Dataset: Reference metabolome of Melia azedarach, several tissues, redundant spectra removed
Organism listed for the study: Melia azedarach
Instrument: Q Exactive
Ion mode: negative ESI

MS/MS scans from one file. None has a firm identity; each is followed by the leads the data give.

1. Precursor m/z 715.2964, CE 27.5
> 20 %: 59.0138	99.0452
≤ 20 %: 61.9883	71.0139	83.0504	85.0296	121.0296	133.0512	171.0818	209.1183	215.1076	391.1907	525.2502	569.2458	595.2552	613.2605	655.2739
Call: Tentative composition C37H47O14-.
Assigned peaks: 59.0138 = C2H3O2-; 99.0452 = C5H7O2-; 209.1183 = C12H17O3-; 215.1076 = C14H15O2-; 525.2502 = C30H37O8- loss of C7H10O6; 595.2552 = C33H39O10- loss of C4H8O4

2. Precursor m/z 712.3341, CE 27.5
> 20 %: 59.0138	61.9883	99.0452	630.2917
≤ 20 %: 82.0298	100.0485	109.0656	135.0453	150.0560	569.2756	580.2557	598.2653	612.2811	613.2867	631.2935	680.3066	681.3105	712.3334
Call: Tentative composition C38H50NO12-.
Assigned peaks: 59.0138 = C2H3O2-; 99.0452 = C5H7O2-; 150.0560 = C8H8NO2-; 612.2811 = C33H42NO10- loss of C5H8O2; 630.2917 = C33H44NO11- loss of C5H6O; 712.3334 = C38H50NO12- (precursor)

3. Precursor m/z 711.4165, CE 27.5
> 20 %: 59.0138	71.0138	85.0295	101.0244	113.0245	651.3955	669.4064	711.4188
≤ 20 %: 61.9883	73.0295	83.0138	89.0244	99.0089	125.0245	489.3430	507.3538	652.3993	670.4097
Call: Ion formula C34H63O15-; adduct and structure open.
Assigned peaks: 59.0138 = C2H3O2-; 71.0138 = C3H3O2-; 73.0295 = C3H5O2-; 83.0138 = C4H3O2-; 85.0295 = C4H5O2-; 89.0244 = C3H5O3-; 99.0089 = C4H3O3-; 101.0244 = C4H5O3-; 113.0245 = C5H5O3-; 125.0245 = C6H5O3-; 507.3538 = C26H51O9-; 669.4064 = C32H61O14- loss of C2H2O; 711.4188 = C34H63O15- (precursor)

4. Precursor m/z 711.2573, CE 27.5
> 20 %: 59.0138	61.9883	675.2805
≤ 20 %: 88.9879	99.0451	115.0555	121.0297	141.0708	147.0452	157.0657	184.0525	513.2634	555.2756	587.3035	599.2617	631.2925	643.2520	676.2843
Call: Low-mass fragments fit 99.0451 C5H7O2-, 59.0138 C2H3O2-.

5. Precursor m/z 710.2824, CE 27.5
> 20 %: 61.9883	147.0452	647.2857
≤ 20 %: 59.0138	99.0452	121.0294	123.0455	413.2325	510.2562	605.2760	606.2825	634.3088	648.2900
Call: Low-mass fragments fit 99.0452 C5H7O2-, 59.0138 C2H3O2-.

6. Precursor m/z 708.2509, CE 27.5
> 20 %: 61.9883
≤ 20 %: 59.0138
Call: Low-mass fragments fit 59.0138 C2H3O2-. Tentative formulas, best first: C33H42NO16- (100% of fragment height).

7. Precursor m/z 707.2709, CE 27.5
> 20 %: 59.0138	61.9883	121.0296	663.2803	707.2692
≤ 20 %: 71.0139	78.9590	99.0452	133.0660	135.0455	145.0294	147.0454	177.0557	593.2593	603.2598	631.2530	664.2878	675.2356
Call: Low-mass fragments fit 99.0452 C5H7O2-, 71.0139 C3H3O2-, 59.0138 C2H3O2-.

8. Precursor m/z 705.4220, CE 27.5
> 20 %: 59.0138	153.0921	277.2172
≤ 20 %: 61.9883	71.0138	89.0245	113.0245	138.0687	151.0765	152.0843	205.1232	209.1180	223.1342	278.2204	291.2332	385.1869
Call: Low-mass fragments fit 71.0138 C3H3O2-, 59.0138 C2H3O2-.

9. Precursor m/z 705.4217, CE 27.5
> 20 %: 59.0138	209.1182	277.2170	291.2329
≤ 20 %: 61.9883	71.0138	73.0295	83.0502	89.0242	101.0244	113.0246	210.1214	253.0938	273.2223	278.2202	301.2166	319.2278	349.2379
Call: Low-mass fragments fit 83.0502 C5H7O-, 71.0138 C3H3O2-, 59.0138 C2H3O2-.

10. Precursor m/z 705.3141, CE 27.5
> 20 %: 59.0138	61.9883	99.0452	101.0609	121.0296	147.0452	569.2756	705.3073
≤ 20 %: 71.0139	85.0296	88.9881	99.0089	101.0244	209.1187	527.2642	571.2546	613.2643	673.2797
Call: Low-mass fragments fit 101.0609 C5H9O2-, 101.0244 C4H5O3-, 99.0452 C5H7O2-, 99.0089 C4H3O3-, 85.0296 C4H5O2-, 71.0139 C3H3O2-, 59.0138 C2H3O2-. Tentative formulas, best first: C38H49N4O5S2- (100% of fragment height).

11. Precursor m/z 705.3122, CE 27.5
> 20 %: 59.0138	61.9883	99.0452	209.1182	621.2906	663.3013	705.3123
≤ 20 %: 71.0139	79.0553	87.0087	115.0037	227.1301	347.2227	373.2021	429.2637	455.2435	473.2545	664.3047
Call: Tentative composition C36H49O14-.

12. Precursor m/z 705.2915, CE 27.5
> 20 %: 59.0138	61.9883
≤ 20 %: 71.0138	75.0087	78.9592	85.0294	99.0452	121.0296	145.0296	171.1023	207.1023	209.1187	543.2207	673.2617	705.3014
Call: Low-mass fragments fit 99.0452 C5H7O2-, 75.0087 C2H3O3-, 71.0138 C3H3O2-, 59.0138 C2H3O2-.

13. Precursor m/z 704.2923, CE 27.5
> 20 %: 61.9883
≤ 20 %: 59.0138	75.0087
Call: Low-mass fragments fit 75.0087 C2H3O3-. Tentative formulas, best first: C35H46NO14- (100% of fragment height).

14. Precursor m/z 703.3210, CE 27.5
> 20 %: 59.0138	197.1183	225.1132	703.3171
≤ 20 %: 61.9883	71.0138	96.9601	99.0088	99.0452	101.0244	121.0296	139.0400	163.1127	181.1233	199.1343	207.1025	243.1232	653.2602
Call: Tentative composition C33H51O16-.
Assigned peaks: 59.0138 = C2H3O2-; 71.0138 = C3H3O2-; 99.0088 = C4H3O3-; 99.0452 = C5H7O2-; 101.0244 = C4H5O3-; 121.0296 = C7H5O2-; 139.0400 = C7H7O3-; 163.1127 = C11H15O-; 181.1233 = C11H17O2-; 197.1183 = C11H17O3-; 199.1343 = C11H19O3-; 207.1025 = C12H15O3-; 225.1132 = C12H17O4-; 703.3171 = C33H51O16- (precursor)

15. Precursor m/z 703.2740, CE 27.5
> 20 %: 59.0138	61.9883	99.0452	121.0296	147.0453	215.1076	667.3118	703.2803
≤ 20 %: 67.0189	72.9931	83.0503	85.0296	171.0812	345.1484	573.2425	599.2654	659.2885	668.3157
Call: Low-mass fragments fit 99.0452 C5H7O2-, 85.0296 C4H5O2-, 83.0503 C5H7O-, 72.9931 C2HO3-, 67.0189 C4H3O-, 59.0138 C2H3O2-.
